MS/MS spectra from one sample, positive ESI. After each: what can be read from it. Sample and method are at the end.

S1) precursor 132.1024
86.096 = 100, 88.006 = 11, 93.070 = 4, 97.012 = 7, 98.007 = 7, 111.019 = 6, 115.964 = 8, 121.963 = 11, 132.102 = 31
Ion C6H14NO2+, likely [M+H]+ of C6H13NO2; structure open. Class: Carboxylic acids and derivatives. A better scan would help confirm this. Retention 9.9 min.
Chance of each structure for C6H13NO2 [M+H]+: Leucine, CC(C)CC(N)C(=O)O: 12% | Isoleucine, CCC(C)C(N)C(=O)O: 6% | Norleucine, CCCCC(N)C(=O)O: 4% | none of these: 78%

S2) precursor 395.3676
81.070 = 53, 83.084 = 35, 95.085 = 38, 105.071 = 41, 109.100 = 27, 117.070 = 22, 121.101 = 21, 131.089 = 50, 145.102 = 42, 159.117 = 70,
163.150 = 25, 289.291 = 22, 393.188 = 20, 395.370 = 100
Ion formula probably C29H47+. A better scan would help confirm this. Retention 9.5 min.

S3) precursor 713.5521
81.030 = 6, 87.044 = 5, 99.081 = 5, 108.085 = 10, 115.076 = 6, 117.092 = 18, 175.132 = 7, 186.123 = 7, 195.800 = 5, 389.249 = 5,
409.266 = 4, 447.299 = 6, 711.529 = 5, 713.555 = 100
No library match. No confident formula. By mass alone: 87.044 C4H7O2+. Retention 9.4 min.

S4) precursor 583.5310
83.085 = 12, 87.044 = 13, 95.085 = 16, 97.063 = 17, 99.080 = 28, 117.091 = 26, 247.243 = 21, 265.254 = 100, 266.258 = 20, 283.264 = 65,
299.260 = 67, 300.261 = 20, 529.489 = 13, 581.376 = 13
Fragment formulas: 299.260 C18H35O3+, 283.264 C18H35O2+, 265.254 C18H33O+, 247.243 C18H31+, 117.091 C6H13O2+, 99.080 C6H11O+. Ion formula probably C36H71O5+. Retention 9.4 min.
Chance of each structure for C36H70O5 [M+H]+: 2-(2-hexadecanoyloxyethoxy)ethyl hexadecanoate, CCCCCCCCCCCCCCCC(=O)OCCOCCOC(=O)CCCCCCCCCCCCCCC: 5% | 12-(7-hydroxyoctadecanoyloxy)octadecanoic acid, CCCCCCCCCCCC(O)CCCCCC(=O)OC(CCCCCC)CCCCCCCCCCC(=O)O: 4% | 12-(12-hydroxyoctadecanoyloxy)octadecanoic acid, CCCCCCC(O)CCCCCCCCCCC(=O)OC(CCCCCC)CCCCCCCCCCC(=O)O: 3% | none of these: 88%

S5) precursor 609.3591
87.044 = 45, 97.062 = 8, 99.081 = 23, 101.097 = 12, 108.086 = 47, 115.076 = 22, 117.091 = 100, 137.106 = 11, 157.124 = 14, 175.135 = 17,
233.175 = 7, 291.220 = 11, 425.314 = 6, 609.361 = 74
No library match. No confident formula. By mass alone: 101.097 C6H13O+, 87.044 C4H7O2+. Retention 9.6 min.

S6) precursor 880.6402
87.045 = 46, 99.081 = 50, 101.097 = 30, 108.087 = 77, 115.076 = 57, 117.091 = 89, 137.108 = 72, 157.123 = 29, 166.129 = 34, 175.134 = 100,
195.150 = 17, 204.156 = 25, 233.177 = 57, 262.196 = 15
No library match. No confident formula. By mass alone: 137.108 C8H13N2+, 87.045 C4H7O2+. Retention 9.3 min.

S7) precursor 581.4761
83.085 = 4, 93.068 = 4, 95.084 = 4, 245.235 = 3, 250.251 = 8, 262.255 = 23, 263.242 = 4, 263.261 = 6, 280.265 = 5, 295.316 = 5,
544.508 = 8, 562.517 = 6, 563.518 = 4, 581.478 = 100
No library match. No confident formula. By mass alone: 83.085 C6H11+. Retention 9.6 min.

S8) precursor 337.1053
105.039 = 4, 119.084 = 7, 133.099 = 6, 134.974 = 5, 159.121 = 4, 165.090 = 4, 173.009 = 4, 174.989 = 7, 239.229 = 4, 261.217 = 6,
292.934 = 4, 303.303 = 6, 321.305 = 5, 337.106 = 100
Ion formula probably C18H18NaO5+. A better scan would help confirm this. Retention 9.7 min.

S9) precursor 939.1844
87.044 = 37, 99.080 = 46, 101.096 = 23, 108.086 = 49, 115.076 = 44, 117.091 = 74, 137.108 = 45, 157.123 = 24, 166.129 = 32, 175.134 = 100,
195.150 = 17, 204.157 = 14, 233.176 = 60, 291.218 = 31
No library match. No confident formula. By mass alone: 157.123 C9H17O2+, 137.108 C8H13N2+, 87.044 C4H7O2+. Retention 9.8 min.

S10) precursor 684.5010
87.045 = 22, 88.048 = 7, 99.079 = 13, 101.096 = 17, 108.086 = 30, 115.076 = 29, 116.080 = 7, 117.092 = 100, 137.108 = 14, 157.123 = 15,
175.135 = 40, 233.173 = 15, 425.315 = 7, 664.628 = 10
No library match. No confident formula. By mass alone: 157.123 C9H17O2+, 137.108 C8H13N2+, 87.045 C4H7O2+. Retention 9.2 min.

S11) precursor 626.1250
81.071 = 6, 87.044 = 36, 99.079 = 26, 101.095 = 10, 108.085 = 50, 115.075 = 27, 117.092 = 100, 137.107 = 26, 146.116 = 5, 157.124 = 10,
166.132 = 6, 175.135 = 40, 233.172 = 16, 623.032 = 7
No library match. No confident formula. By mass alone: 87.044 C4H7O2+, 81.071 C6H9+. Retention 9.8 min.

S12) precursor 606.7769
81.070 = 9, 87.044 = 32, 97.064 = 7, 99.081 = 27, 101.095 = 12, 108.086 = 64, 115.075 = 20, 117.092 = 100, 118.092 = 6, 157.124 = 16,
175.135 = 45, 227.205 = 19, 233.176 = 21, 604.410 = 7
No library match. No confident formula. By mass alone: 157.124 C9H17O2+, 87.044 C4H7O2+, 81.070 C6H9+. Retention 9.5 min.

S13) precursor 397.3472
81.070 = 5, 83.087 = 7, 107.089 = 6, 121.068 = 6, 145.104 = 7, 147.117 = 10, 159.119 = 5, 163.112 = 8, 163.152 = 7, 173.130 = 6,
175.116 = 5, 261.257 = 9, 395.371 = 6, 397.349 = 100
The ion is C28H45O+. Retention 9.3 min.

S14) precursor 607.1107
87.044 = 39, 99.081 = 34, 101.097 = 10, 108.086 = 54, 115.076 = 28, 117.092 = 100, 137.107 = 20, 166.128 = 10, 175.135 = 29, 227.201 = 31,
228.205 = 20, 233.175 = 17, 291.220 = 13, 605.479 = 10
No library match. No confident formula. By mass alone: 117.092 C6H13O2+, 115.076 C6H11O2+, 87.044 C4H7O2+. Retention 9.5 min.

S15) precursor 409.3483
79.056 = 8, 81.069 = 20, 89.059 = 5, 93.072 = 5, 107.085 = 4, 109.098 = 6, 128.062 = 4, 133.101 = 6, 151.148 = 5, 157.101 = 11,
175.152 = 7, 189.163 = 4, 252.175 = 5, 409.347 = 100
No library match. No confident formula. By mass alone: 157.101 C12H13+, 133.101 C10H13+, 79.056 C6H7+. Retention 9.2 min.

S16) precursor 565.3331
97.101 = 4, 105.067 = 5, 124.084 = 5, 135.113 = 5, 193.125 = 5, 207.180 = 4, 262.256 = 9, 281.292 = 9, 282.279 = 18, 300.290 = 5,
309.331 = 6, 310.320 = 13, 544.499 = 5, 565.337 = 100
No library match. No confident formula. By mass alone: 97.101 C7H13+. Retention 9.6 min.

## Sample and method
Sample origin: Homo sapiens
Instrument: maXis
Sample metadata: extract: ethanol extraction; recent antibiotic use: <1 week; material: stool
Title: CMI - UVA Fecal Metabolomics 10.11.2018
